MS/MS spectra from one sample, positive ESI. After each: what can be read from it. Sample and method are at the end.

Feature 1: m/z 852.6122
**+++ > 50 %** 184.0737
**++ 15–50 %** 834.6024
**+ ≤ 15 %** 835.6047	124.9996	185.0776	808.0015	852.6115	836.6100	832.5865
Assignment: C48H87NO9P+; most likely C48H86NO9P as [M+H]+. No structure assigned. Class: Glycerophospholipids. Eluted at 804 s.
Peaks:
- 852.6115: C48H87NO9P+ (precursor)
- 834.6024: C48H85NO8P+ (loss of H2O)
- 184.0737: C5H15NO4P+
- 124.9996: C2H6O4P+

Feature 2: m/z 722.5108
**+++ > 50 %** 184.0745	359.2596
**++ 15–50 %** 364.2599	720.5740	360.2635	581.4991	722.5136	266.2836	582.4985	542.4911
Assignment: Ion formula C41H73NO7P+; adduct and structure open. A better scan would help confirm this. Eluted at 776 s.

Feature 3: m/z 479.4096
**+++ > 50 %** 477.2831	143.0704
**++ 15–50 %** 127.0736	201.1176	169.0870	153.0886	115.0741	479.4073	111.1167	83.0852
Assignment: Fragments with one fitting formula: 143.0704 C7H11O3+, 111.1167 C8H15+, 83.0852 C6H11+. Eluted at 806 s.

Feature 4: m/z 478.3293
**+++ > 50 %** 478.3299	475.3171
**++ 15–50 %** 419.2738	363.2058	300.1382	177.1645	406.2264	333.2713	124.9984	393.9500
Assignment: Tentative composition C24H49NO6P+. A better scan would help confirm this. Eluted at 714 s.

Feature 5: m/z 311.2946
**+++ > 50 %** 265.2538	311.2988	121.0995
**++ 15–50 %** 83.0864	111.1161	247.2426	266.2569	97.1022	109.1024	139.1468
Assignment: Losses from the precursor: C2H6O to 265.2538. Eluted at 748 s.

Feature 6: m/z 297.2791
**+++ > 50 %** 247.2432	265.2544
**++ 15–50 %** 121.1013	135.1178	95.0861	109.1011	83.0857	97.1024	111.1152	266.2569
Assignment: C19H37O2+; most likely C19H36O2 as [M+H]+. No structure assigned. Class: Fatty Acyls. Eluted at 726 s.
Peaks:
- 247.2432: C18H31+ (loss of CH6O2)
- 135.1178: C10H15+
- 121.1013: C9H13+
- 109.1011: C8H13+
- 95.0861: C7H11+
- 83.0857: C6H11+

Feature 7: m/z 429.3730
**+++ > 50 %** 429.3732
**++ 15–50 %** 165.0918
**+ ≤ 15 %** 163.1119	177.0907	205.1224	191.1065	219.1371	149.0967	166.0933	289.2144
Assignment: C29H49O2+; most likely C29H48O2 as [M+H]+. No structure assigned. Class: Prenol lipids. Eluted at 773 s.
Possible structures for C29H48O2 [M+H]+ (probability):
- C=C(C)CCCC(C)CCCC(C)CCCC1(C)CCc2c(C)c(O)c(C)c(C)c2O1 0.30
- C=C(C)C(CCC(C)CCCC(C)C)CCC1(C)CCc2c(C)c(O)c(C)c(C)c2O1 0.03
- not listed 0.67
Peaks:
- 429.3732: C29H49O2+ (precursor)
- 219.1371: C14H19O2+
- 205.1224: C13H17O2+
- 191.1065: C12H15O2+
- 177.0907: C11H13O2+
- 165.0918: C10H13O2+
- 163.1119: C11H15O+
- 149.0967: C10H13O+

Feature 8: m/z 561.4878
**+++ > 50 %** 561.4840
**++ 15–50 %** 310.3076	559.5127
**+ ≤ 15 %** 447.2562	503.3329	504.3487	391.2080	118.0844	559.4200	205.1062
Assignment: No annotation. Eluted at 774 s.

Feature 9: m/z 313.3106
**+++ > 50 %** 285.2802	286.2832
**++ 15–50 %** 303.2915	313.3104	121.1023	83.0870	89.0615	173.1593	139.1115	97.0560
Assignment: Ion formula C20H41O2+; adduct and structure open. Some main peaks are unassigned, so the spectrum may be mixed. Eluted at 784 s.

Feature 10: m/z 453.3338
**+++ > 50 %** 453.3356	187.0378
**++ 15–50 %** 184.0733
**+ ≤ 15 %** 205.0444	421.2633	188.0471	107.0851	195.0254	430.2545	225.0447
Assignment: Tentative composition C28H46NaO3+. This ion alone may not settle the call. Eluted at 778 s.

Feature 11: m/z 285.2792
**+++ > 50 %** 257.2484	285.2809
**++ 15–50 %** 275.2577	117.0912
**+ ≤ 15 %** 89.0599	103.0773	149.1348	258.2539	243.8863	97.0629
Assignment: Losses from the precursor: C2H4 to 257.2484. Ranked ion formulas (unconfirmed): C18H37O2+ (score 0.54, explains 40%). Top candidate: [M+H]+ of C18H36O2. If C18H37O2+: fragments: 257.2484 C16H33O2+, 117.0912 C6H13O2+. Eluted at 743 s.

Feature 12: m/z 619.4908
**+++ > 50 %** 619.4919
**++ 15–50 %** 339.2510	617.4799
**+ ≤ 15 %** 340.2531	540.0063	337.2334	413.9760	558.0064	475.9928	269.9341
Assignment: Tentative composition C36H68NaO6+. Eluted at 716 s.

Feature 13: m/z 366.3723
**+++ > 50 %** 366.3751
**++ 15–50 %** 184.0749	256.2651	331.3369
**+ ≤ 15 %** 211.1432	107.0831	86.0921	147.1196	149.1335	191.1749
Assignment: No confident match or formula. Eluted at 754 s.

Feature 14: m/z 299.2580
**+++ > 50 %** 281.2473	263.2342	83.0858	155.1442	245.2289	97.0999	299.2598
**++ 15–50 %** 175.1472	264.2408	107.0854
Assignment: Ion formula C18H35O3+; adduct and structure open. Eluted at 723 s.

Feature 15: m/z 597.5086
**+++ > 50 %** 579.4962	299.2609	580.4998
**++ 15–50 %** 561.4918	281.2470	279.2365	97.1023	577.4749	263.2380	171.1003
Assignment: Ion formula C36H69O6+; adduct and structure open. A better scan would help confirm this. Eluted at 725 s.

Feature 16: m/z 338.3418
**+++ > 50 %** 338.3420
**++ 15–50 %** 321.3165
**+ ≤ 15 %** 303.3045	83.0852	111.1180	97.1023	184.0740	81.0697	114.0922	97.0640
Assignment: Losses from the precursor: H2O + NH3 to 303.3045. Ranked ion formulas (unconfirmed): C22H44NO+ (score 0.85, explains 45%). Top candidate: [M+H]+ of C22H43NO. If C22H44NO+: assigned ions: 321.3165 C22H41O+, 303.3045 C22H39+, 114.0922 C6H12NO+, 97.0640 C6H9O+, 83.0852 C6H11+, 81.0697 C6H9+. Eluted at 704 s.

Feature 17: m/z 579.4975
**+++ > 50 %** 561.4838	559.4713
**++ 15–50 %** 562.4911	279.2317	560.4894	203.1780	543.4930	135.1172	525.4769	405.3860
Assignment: Ion formula C36H67O5+; adduct and structure open. A better scan would help confirm this. Eluted at 763 s.

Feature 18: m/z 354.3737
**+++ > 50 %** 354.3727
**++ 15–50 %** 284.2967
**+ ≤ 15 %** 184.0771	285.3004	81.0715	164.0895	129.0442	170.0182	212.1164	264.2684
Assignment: Tentative composition C23H48NO+. Eluted at 737 s.

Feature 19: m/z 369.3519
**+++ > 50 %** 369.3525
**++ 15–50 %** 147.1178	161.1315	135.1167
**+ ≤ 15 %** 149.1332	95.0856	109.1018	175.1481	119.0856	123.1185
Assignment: Tentatively 5beta-cholestane-3alpha,7alpha-diol, CC(C)CCCC(C)C1CCC2C3C(O)CC4CC(O)CCC4(C)C3CCC12C or a related isomer (C27H48O2, [M+H-2H2O]+). Class: Steroids and steroid derivatives. Eluted at 804 s.
Possible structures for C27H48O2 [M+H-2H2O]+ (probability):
- 5-beta-cholestan-3-beta,6-beta-diol, CC(C)CCCC(C)C1CCC2C3CC(O)C4CC(O)CCC4(C)C3CCC12C 0.13
- CC(C)CCCC(C)C1CCC2C3CCC4CC(O)CC(O)C4(C)C3CCC12C 0.06
- 5beta-cholestane-3alpha,7alpha-diol, CC(C)CCCC(C)C1CCC2C3C(O)CC4CC(O)CCC4(C)C3CCC12C 0.05
- 5alpha-Hydroxycholesterol, CC(C)CCCC(C)C1CCC2C3CCC4(O)CC(O)CCC4(C)C3CCC12C 0.05
- not listed 0.71
Peaks:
- 369.3525: C27H45+ (precursor)
- 175.1481: C13H19+
- 149.1332: C11H17+
- 147.1178: C11H15+
- 135.1167: C10H15+
- 119.0856: C9H11+
- 109.1018: C8H13+
- 95.0856: C7H11+

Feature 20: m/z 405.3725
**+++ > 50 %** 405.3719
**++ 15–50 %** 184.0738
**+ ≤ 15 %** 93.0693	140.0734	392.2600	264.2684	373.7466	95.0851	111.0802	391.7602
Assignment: Fragments with one fitting formula: 111.0802 C7H11O+, 95.0851 C7H11+. Eluted at 791 s.

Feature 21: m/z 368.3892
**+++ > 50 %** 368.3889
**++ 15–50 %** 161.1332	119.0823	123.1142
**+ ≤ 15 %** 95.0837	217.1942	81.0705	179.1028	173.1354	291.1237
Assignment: Tentative composition C24H50NO+. This spectrum alone may not be enough to confirm it. Eluted at 802 s.

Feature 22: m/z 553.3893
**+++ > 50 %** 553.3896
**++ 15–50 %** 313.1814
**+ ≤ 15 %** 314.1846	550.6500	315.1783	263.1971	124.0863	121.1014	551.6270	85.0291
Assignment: Tentatively CCCCCCCCCCCCOC(=O)CCSCCC(=O)OCCCCCCC(O)CCCCC or a related isomer (C30H58O5S, [M+Na]+). This ion alone may not settle the call. Eluted at 779 s.
Peaks:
- 553.3896: C30H58NaO5S+ (precursor)
- 313.1814: C15H30NaO3S+
- 121.1014: C9H13+
- 85.0291: C4H5O2+

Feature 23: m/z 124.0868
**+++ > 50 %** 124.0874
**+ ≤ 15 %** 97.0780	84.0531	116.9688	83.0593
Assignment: Ion formula C6H10N3+; adduct and structure open. A better scan would help confirm this. Eluted at 759 s.

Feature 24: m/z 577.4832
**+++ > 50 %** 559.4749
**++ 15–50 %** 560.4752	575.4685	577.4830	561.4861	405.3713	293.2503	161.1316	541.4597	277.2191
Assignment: Tentative composition C36H65O5+. Eluted at 735 s.

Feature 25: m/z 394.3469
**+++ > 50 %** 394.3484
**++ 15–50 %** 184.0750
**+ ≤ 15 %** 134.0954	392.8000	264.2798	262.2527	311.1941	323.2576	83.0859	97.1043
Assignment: Fragments with one fitting formula: 83.0859 C6H11+. Eluted at 770 s.

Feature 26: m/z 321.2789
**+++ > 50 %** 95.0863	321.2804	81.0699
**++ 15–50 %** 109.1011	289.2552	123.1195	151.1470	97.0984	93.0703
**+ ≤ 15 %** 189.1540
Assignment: Ion formula C21H37O2+; adduct and structure open. A better scan would help confirm this. Eluted at 706 s.
Peaks:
- 321.2804: C21H37O2+ (precursor)
- 109.1011: C8H13+
- 95.0863: C7H11+
- 93.0703: C7H9+
- 81.0699: C6H9+

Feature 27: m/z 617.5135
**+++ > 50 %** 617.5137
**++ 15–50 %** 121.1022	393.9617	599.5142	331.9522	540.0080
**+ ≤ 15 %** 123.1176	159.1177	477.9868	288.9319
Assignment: Tentative composition C39H69O5+. Some main peaks are unassigned, so the spectrum may be mixed. Eluted at 792 s.

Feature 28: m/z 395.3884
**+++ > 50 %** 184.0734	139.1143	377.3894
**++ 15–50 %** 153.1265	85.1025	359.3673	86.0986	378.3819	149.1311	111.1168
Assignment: Losses from the precursor: 2 H2O to 359.3673. Fragments with one fitting formula: 111.1168 C8H15+. Eluted at 723 s.

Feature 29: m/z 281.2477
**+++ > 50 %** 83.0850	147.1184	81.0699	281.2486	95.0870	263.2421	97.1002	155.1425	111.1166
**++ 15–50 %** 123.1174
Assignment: Ion formula C18H33O2+; adduct and structure open. Eluted at 717 s.

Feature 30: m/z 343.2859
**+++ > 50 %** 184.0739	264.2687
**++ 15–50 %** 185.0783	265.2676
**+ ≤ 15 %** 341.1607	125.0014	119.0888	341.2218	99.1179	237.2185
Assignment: Ranked ion formulas (unconfirmed): C21H35N4+ (score 0.08, explains 36%). Eluted at 776 s.

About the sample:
Organism or sample type: Homo sapiens
MS platform: maXis 4G
Preparation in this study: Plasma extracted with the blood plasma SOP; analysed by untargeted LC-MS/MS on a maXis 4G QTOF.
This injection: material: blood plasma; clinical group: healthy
Data set: Nobel twin study blood plasma
Repository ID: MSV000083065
